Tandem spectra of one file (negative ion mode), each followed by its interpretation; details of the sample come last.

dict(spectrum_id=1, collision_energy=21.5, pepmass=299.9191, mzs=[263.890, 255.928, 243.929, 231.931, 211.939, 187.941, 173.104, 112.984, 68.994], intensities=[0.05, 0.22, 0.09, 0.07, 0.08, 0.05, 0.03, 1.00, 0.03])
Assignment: Likely inorganic or metal-containing ion. RT = 33.8 min

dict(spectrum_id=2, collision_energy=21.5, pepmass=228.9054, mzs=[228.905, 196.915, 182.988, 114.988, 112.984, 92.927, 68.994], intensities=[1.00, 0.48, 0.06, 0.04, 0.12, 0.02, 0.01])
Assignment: Likely inorganic or metal-containing ion. RT = 33.8 min

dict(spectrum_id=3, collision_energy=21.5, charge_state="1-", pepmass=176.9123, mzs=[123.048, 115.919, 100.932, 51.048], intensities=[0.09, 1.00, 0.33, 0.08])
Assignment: Likely inorganic or metal-containing ion. RT = 33.8 min

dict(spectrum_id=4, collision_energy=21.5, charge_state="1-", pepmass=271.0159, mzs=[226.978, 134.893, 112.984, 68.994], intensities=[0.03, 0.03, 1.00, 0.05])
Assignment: Likely inorganic or metal-containing ion. RT = 33.8 min

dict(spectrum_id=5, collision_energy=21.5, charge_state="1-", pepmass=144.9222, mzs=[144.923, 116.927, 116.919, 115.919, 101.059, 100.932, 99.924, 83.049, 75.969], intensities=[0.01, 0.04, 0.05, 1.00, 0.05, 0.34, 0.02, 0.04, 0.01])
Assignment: Likely inorganic or metal-containing ion. RT = 33.8 min

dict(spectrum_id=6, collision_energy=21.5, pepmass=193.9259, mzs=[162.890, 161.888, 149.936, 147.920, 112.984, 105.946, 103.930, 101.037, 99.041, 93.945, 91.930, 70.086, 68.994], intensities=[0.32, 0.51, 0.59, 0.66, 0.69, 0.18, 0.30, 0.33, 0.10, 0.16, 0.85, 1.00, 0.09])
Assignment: Likely inorganic or metal-containing ion. The spectrum may be mixed. RT = 33.8 min

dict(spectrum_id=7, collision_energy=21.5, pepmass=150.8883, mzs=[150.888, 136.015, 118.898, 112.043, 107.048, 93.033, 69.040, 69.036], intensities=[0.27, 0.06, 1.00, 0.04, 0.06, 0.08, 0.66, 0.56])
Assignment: Likely inorganic or metal-containing ion. This scan alone may not settle the call. RT = 33.8 min

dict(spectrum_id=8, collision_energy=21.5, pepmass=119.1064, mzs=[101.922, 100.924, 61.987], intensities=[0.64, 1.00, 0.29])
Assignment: Likely inorganic or metal-containing ion. This scan alone may not settle the call. The spectrum may be mixed. RT = 33.8 min

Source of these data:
Source: Solanum lycopersicum
Mass spectrometer: Thermo Q Exactive Plus Orbitrap
Preparation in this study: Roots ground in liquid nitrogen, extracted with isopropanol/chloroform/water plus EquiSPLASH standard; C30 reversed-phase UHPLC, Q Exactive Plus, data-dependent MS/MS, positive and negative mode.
Strain: Moneymaker
Extract: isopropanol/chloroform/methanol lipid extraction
Material: roots
Treatment: hypoxia (48 h waterlogging)
Method: C30 reversed phase, negative mode
Title: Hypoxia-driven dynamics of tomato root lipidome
